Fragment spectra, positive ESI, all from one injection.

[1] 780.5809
57.0338 5 C3H5O+
57.0703 3
59.0495 40 C3H7O+
67.0545 8 C5H7+
69.0701 3
71.0857 3
73.0286 5 C3H5O2+
81.0700 6 C6H9+
87.0440 5 C4H7O2+
89.0596 8
93.0697 4
95.0856 6 C7H11+
109.1010 8 C8H13+
115.0752 5 C6H11O2+
117.0909 13 C6H13O2+
133.0861 4
175.1330 5 C9H19O3+
199.1327 95 C11H19O3+
283.2625 100 C18H35O2+
284.2648 5
Call: C41H82NO12+; most likely C41H78O12 as [M+NH4]+. No structure assigned. This scan alone may not settle the call. Estimated probability 0.82. RT 533 s.
Ranked candidates for C41H78O12 [M+NH4]+: C#CCOCCOCCOCCOCCOCCOCCOCCOCCOCCOCCOC(=O)CCCCCCCCCCCCCCCCC 25%; other 75%

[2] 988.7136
57.0702 6 C4H9+
71.0857 4
89.0596 6 C4H9O2+
95.0854 4
133.0857 3
171.1378 60 C10H19O2+
199.1690 100 C12H23O2+
200.1724 4
227.2005 95 C14H27O2+
228.2038 4
255.2314 49 C16H31O2+
Call: C50H102NO17+; most likely C50H98O17 as [M+NH4]+. No structure assigned. Estimated probability 0.75. RT 529 s.
Ranked candidates for C50H98O17 [M+NH4]+: CCCCCCCCCCCC(=O)OCCOCCOCCOCCOCCOCCOCCOCCOCCOCCOCCOCCOCCOCCOC(=O)CCCCCCCCC (in silico) 16%; other 84%

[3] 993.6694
57.0703 9 C4H9+
67.0546 32 C5H7+
69.0702 8 C5H9+
71.0856 12 C5H11+
73.0289 10 C3H5O2+
79.0543 32 C6H7+
81.0701 37 C6H9+
87.0440 47 C4H7O2+
89.0597 100 C4H9O2+
91.0542 46 C7H7+
93.0698 30 C7H9+
95.0855 30 C7H11+
105.0699 21 C8H9+
107.0854 28 C8H11+
109.1013 8 C8H13+
119.0855 32 C9H11+
121.1011 21 C9H13+
131.0695 7 C6H11O3+
131.0854 24 C10H11+
133.0857 51
133.1015 23
135.1164 13 C10H15+
143.0852 8 C11H11+
145.1009 11 C11H13+
147.1166 20 C11H15+
149.1319 7 C11H17+
159.1169 10 C12H15+
171.1167 8 C13H15+
171.1380 9 C10H19O2+
172.1415 8
177.1118 20 C8H17O4+
200.1732 11
227.2017 7
228.2046 8
257.2382 7
993.6649 33 precursor
Call: C50H98NaO17+; most likely C50H98O17 as [M+Na]+. No structure assigned. This ion alone may not settle the call. Estimated probability 0.70. RT 529 s.

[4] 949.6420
57.0703 21 C4H9+
67.0545 33 C5H7+
71.0858 11 C5H11+
73.0649 7 C4H9O+
79.0543 26 C6H7+
81.0700 42 C6H9+
87.0440 26 C4H7O2+
89.0595 65 C4H9O2+
91.0541 10 C7H7+
93.0699 30 C7H9+
95.0854 27 C7H11+
105.0704 9 C8H9+
107.0853 19 C8H11+
109.1014 9 C8H13+
117.0704 17 C9H9+
117.0910 8 C6H13O2+
119.0853 19 C9H11+
121.1008 8 C9H13+
131.0853 21 C10H11+
133.0856 30
133.1010 20
135.1169 22 C10H15+
145.1015 11 C11H13+
157.1010 7 C12H13+
159.1165 9 C12H15+
171.1382 9 C10H19O2+
172.1411 9
181.1012 7 C14H13+
199.1693 7 C12H23O2+
200.1730 8
227.2006 23 C14H27O2+
228.2039 9
297.2784 21 C19H37O2+
311.2936 20 C20H39O2+
447.3478 7 C28H47O4+
949.6458 100 precursor
Call: C48H94NaO16+; most likely C48H94O16 as [M+Na]+. No structure assigned. This ion alone may not settle the call. Estimated probability 0.82. RT 531 s.

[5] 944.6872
57.0703 6 C4H9+
71.0857 4
89.0596 5 C4H9O2+
95.0854 4
171.1378 46 C10H19O2+
199.1690 100 C12H23O2+
200.1724 4
227.2005 94 C14H27O2+
228.2038 4
255.2314 39 C16H31O2+
Call: C48H98NO16+; most likely C48H94O16 as [M+NH4]+. No structure assigned. Class: Glycerolipids. Estimated probability 0.88. RT 531 s.
Ranked candidates for C48H94O16 [M+NH4]+: CCCCCCCCCCCCCC(=O)OCCOCCOCCOCCOCCOCCOCCOCCOCCOCCOCCOCCOCCOC(=O)CCCCCCC (in silico) 11%; CCCCCCCCCCCC(=O)OCCOCCOCCOCCOCCOCCOCCOCCOCCOCCOCCOCCOCCOC(=O)CCCCCCCCC (in silico) 10%; other 79%

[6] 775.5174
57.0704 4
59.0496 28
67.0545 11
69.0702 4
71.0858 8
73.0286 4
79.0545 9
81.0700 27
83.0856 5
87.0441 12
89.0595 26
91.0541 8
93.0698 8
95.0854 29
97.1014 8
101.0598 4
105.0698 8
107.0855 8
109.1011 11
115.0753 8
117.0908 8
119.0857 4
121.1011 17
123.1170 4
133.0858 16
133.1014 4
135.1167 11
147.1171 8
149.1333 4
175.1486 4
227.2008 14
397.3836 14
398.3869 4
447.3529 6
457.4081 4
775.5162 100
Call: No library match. Formula: undetermined. By mass alone: 147.1171 C11H15+, 135.1167 C10H15+, 123.1170 C9H15+, 121.1011 C9H13+, 119.0857 C9H11+, 117.0908 C6H13O2+, 115.0753 C6H11O2+, 109.1011 C8H13+, 107.0855 C8H11+, 105.0698 C8H9+, 101.0598 C5H9O2+, 97.1014 C7H13+, 95.0854 C7H11+, 93.0698 C7H9+, 91.0541 C7H7+, 89.0595 C4H9O2+, 87.0441 C4H7O2+, 83.0856 C6H11+, 81.0700 C6H9+, 79.0545 C6H7+, 73.0286 C3H5O2+, 71.0858 C5H11+, 69.0702 C5H9+, 67.0545 C5H7+, 59.0496 C3H7O+, 57.0704 C4H9+. RT 530 s.

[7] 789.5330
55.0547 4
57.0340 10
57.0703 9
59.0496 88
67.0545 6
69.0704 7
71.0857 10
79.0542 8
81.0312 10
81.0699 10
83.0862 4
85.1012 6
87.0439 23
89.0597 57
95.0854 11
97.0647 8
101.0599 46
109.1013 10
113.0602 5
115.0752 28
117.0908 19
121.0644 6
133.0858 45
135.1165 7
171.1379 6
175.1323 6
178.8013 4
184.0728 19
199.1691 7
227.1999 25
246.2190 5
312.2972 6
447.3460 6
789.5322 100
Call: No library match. Formula: undetermined. By mass alone: 171.1379 C10H19O2+, 135.1165 C10H15+, 117.0908 C6H13O2+, 115.0752 C6H11O2+, 113.0602 C6H9O2+, 109.1013 C8H13+, 101.0599 C5H9O2+, 97.0647 C6H9O+, 95.0854 C7H11+, 89.0597 C4H9O2+, 87.0439 C4H7O2+, 85.1012 C6H13+, 81.0699 C6H9+, 79.0542 C6H7+, 71.0857 C5H11+, 69.0704 C5H9+, 67.0545 C5H7+, 59.0496 C3H7O+, 57.0703 C4H9+, 57.0340 C3H5O+. RT 533 s.

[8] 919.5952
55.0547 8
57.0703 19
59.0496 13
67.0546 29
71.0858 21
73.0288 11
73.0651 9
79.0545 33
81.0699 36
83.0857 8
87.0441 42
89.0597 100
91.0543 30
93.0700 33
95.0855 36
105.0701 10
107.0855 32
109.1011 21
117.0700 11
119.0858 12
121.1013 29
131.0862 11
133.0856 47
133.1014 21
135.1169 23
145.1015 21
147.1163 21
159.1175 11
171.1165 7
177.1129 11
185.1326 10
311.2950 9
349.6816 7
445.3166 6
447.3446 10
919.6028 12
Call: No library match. Formula: undetermined. By mass alone: 171.1165 C13H15+, 147.1163 C11H15+, 145.1015 C11H13+, 135.1169 C10H15+, 121.1013 C9H13+, 119.0858 C9H11+, 117.0700 C9H9+, 109.1011 C8H13+, 107.0855 C8H11+, 105.0701 C8H9+, 95.0855 C7H11+, 93.0700 C7H9+, 91.0543 C7H7+, 89.0597 C4H9O2+, 87.0441 C4H7O2+, 83.0857 C6H11+, 81.0699 C6H9+, 79.0545 C6H7+, 73.0651 C4H9O+, 73.0288 C3H5O2+, 71.0858 C5H11+, 67.0546 C5H7+, 59.0496 C3H7O+, 57.0703 C4H9+, 55.0547 C4H7+. RT 531 s.

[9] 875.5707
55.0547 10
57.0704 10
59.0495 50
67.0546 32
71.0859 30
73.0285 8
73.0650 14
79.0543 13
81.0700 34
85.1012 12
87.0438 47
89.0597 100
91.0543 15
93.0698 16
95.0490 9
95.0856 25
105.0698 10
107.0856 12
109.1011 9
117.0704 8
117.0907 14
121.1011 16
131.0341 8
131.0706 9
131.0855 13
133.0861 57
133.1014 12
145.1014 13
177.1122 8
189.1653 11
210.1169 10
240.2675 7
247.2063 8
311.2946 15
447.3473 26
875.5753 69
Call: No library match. Formula: undetermined. By mass alone: 145.1014 C11H13+, 131.0855 C10H11+, 131.0706 C6H11O3+, 121.1011 C9H13+, 117.0907 C6H13O2+, 117.0704 C9H9+, 109.1011 C8H13+, 107.0856 C8H11+, 105.0698 C8H9+, 95.0856 C7H11+, 95.0490 C6H7O+, 93.0698 C7H9+, 91.0543 C7H7+, 89.0597 C4H9O2+, 87.0438 C4H7O2+, 85.1012 C6H13+, 81.0700 C6H9+, 79.0543 C6H7+, 73.0650 C4H9O+, 73.0285 C3H5O2+, 71.0859 C5H11+, 67.0546 C5H7+, 59.0495 C3H7O+, 57.0704 C4H9+, 55.0547 C4H7+. RT 532 s.

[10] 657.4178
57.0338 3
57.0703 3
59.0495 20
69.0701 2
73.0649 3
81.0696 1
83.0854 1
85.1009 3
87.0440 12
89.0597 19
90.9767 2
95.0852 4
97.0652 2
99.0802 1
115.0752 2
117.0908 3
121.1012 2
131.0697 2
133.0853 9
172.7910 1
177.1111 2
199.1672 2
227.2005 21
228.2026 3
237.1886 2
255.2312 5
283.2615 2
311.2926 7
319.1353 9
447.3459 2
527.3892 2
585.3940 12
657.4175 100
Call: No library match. Formula: undetermined. By mass alone: 121.1012 C9H13+, 117.0908 C6H13O2+, 115.0752 C6H11O2+, 99.0802 C6H11O+, 97.0652 C6H9O+, 95.0852 C7H11+, 89.0597 C4H9O2+, 87.0440 C4H7O2+, 85.1009 C6H13+, 83.0854 C6H11+, 81.0696 C6H9+, 73.0649 C4H9O+, 69.0701 C5H9+, 59.0495 C3H7O+, 57.0703 C4H9+, 57.0338 C3H5O+. RT 530 s.

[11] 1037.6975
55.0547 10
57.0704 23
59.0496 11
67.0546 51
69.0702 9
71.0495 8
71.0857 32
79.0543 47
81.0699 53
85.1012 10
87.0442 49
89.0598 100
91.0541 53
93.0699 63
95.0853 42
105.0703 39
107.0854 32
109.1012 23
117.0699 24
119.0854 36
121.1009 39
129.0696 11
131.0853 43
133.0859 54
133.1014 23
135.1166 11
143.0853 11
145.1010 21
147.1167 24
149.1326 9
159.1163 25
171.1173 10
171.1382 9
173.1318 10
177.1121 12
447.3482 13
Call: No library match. Formula: undetermined. By mass alone: 173.1318 C13H17+, 171.1382 C10H19O2+, 171.1173 C13H15+, 159.1163 C12H15+, 149.1326 C11H17+, 147.1167 C11H15+, 145.1010 C11H13+, 143.0853 C11H11+, 135.1166 C10H15+, 131.0853 C10H11+, 129.0696 C10H9+, 121.1009 C9H13+, 119.0854 C9H11+, 117.0699 C9H9+, 109.1012 C8H13+, 107.0854 C8H11+, 105.0703 C8H9+, 95.0853 C7H11+, 93.0699 C7H9+, 91.0541 C7H7+, 89.0598 C4H9O2+, 87.0442 C4H7O2+, 85.1012 C6H13+, 81.0699 C6H9+, 79.0543 C6H7+, 71.0857 C5H11+, 71.0495 C4H7O+, 69.0702 C5H9+, 67.0546 C5H7+, 59.0496 C3H7O+, 57.0704 C4H9+, 55.0547 C4H7+. RT 529 s.

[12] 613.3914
54.9497 2
57.0339 3 C3H5O+
59.0496 21 C3H7O+
81.0699 3 C6H9+
83.0855 2 C6H11+
86.0601 2
87.0438 6 C4H7O2+
89.0597 16 C4H9O2+
95.0852 4 C7H11+
105.9247 2
117.0908 4 C6H13O2+
131.0706 2 C6H11O3+
133.0860 10
227.2007 36 C14H27O2+
242.7346 2
275.1100 2 C10H20NaO7+
283.2624 3 C18H35O2+
311.2935 11 C20H39O2+
339.3273 2
493.9665 2
541.3703 10 C28H54NaO8+
551.8438 2
613.3925 100 precursor
Call: C31H58NaO10+; most likely C31H58O10 as [M+Na]+. No structure assigned. Estimated probability 0.73. RT 532 s.

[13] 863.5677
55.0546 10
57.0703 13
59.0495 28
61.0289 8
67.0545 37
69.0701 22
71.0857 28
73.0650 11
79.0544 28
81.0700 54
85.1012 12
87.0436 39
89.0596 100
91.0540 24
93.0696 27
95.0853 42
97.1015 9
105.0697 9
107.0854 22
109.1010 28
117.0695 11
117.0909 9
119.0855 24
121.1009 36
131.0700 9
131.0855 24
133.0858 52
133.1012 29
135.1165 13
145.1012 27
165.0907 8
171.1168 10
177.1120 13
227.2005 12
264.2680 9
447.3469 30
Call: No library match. Formula: undetermined. By mass alone: 171.1168 C13H15+, 145.1012 C11H13+, 135.1165 C10H15+, 131.0855 C10H11+, 131.0700 C6H11O3+, 121.1009 C9H13+, 119.0855 C9H11+, 117.0909 C6H13O2+, 117.0695 C9H9+, 109.1010 C8H13+, 107.0854 C8H11+, 105.0697 C8H9+, 97.1015 C7H13+, 95.0853 C7H11+, 93.0696 C7H9+, 91.0540 C7H7+, 89.0596 C4H9O2+, 87.0436 C4H7O2+, 85.1012 C6H13+, 81.0700 C6H9+, 79.0544 C6H7+, 73.0650 C4H9O+, 71.0857 C5H11+, 69.0701 C5H9+, 67.0545 C5H7+, 61.0289 C2H5O2+, 59.0495 C3H7O+, 57.0703 C4H9+, 55.0546 C4H7+. RT 527 s.

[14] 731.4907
55.0182 4
57.0339 17 C3H5O+
57.0703 15 C4H9+
59.0495 100 C3H7O+
67.0545 5 C5H7+
69.0701 4
71.0858 5 C5H11+
73.0286 5 C3H5O2+
73.0651 7 C4H9O+
79.0545 5 C6H7+
81.0312 15 C3H6NaO+
81.0699 7 C6H9+
82.0957 4
87.0440 47 C4H7O2+
89.0597 45 C4H9O2+
91.0542 4
93.0700 4 C7H9+
95.0855 15 C7H11+
97.0647 5 C6H9O+
99.0802 4 C6H11O+
101.0595 25 C5H9O2+
101.0963 4
109.1009 7 C8H13+
113.0595 46 C6H9O2+
115.0755 32 C6H11O2+
117.0909 22 C6H13O2+
133.0859 18
175.1327 7 C9H19O3+
227.2008 41 C14H27O2+
228.2041 4
255.2314 16 C16H31O2+
372.8103 4
447.3497 6
496.5595 4
633.5884 4
731.4951 75 precursor
Call: C37H72NaO12+; most likely C37H72O12 as [M+Na]+. No structure assigned. This ion alone may not settle the call. Estimated probability 0.80. RT 532 s.

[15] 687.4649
57.0704 3 C4H9+
59.0495 8 C3H7O+
67.0546 3 C5H7+
69.0703 1 C5H9+
71.0858 1 C5H11+
73.0650 1 C4H9O+
79.0545 1 C6H7+
81.0699 5 C6H9+
83.0856 1 C6H11+
85.1010 1 C6H13+
87.0439 6 C4H7O2+
89.0596 6 C4H9O2+
91.9270 1
93.0701 1 C7H9+
95.0854 6 C7H11+
97.1012 2 C7H13+
101.0601 1 C5H9O2+
107.0856 1 C8H11+
109.1013 5 C8H13+
113.0597 1 C6H9O2+
115.0752 1 C6H11O2+
117.0913 3 C6H13O2+
120.9655 1
121.1010 3 C9H13+
123.1168 3 C9H15+
133.0862 4
149.1322 1 C11H17+
164.0079 1
199.1689 1 C12H23O2+
227.2005 15 C14H27O2+
255.2313 3 C16H31O2+
256.2353 1
371.3669 3 C27H47+
403.1951 1 C17H32NaO9+
505.9713 1
687.4657 100 precursor
Call: C35H68NaO11+; most likely C35H68O11 as [M+Na]+. No structure assigned. This ion alone may not settle the call. Estimated probability 0.73. RT 533 s.

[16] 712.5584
59.0495 8 C3H7O+
71.0857 3
73.0286 4
83.0855 3
87.0442 5 C4H7O2+
89.0597 22
133.0858 13
311.2937 13 C20H39O2+
325.3096 100 C21H41O2+
326.3123 11
Call: Ion formula probably C37H78NO11+. Estimated probability 0.69. RT 532 s.
Ranked candidates for C37H74O11 [M+NH4]+: CCCCCCCCCCCCCCCCCCC(=O)OCCOCCOCCOCCOCCOCCOCCOCCOCCO 44%; other 56%

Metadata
Species: Homo sapiens
Acquired on: Q Exactive
Study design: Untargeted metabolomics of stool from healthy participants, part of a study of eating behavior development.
Clinical group: healthy
Extract: ethanol-water (9:1)
Material: stool
Method: C18 RP-UHPLC, Q Exactive, positive mode
Data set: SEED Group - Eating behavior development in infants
